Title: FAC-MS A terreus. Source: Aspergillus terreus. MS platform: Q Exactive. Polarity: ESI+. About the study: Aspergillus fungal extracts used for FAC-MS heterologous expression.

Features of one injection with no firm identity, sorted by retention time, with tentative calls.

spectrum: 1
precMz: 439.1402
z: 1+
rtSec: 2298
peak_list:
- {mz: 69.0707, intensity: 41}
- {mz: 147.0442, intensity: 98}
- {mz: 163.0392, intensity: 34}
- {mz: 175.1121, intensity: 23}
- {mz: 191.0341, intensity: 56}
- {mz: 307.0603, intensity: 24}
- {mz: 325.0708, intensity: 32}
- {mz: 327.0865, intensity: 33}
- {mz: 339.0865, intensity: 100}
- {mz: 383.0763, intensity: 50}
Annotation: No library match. No confident formula.

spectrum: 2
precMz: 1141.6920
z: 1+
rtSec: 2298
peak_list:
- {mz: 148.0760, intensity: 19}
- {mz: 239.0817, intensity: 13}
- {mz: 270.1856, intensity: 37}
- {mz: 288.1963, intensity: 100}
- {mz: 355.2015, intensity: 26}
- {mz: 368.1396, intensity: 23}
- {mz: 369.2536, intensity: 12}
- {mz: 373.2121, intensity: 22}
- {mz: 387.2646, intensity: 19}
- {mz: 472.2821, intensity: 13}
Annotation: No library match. No confident formula.

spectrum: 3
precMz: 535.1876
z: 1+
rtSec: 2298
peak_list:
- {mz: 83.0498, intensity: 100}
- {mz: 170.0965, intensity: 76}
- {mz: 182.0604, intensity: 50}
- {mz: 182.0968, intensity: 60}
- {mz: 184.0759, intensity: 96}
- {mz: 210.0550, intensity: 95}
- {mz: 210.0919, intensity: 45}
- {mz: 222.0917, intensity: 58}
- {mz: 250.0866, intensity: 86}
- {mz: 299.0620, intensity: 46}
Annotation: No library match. No confident formula. Fragments with one fitting formula: 170.0965 C12H12N+.

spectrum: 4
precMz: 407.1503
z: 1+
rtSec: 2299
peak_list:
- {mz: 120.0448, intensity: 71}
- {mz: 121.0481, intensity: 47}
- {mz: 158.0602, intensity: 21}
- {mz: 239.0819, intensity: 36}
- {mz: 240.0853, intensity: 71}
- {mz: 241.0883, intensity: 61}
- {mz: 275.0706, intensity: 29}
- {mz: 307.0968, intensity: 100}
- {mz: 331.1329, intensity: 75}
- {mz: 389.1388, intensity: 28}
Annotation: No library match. No confident formula.

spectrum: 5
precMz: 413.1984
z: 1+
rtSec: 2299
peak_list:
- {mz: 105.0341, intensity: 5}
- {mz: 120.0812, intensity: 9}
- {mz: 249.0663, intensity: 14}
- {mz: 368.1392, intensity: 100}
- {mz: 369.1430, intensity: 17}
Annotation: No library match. No confident formula. Fragments with one fitting formula: 120.0812 C8H10N+.

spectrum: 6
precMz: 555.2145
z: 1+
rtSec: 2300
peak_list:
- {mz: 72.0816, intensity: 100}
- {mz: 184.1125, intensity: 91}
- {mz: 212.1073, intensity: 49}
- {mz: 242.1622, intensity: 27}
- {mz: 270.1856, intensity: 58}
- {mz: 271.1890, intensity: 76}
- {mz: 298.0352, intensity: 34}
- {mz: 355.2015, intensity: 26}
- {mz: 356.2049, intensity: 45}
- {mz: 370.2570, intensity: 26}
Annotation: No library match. No confident formula.

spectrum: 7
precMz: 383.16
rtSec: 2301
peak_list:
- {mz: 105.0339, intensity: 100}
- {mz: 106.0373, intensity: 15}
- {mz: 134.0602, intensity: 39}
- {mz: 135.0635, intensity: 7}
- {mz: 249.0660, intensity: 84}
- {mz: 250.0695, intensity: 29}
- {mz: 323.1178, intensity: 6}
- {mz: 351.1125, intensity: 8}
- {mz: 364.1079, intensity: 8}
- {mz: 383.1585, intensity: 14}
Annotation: [M+H]+ of C24H19N3O2; best candidate, uncertain: Benzomalvin-A, CN1C(=O)c2ccccc2-n2c(nc3ccccc3c2=O)C1Cc1ccccc1. What was isolated is the M+1 isotope of that ion. Estimated probability 0.62.

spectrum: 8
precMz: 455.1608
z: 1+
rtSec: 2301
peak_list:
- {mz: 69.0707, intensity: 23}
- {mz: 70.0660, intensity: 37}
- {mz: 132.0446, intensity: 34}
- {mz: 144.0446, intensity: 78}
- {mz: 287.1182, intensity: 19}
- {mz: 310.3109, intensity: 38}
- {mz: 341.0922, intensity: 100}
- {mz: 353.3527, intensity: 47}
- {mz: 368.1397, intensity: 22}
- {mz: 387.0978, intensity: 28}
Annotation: Likely calcium adduct ion: CaC18H29N3O8+. Estimated probability 0.52.
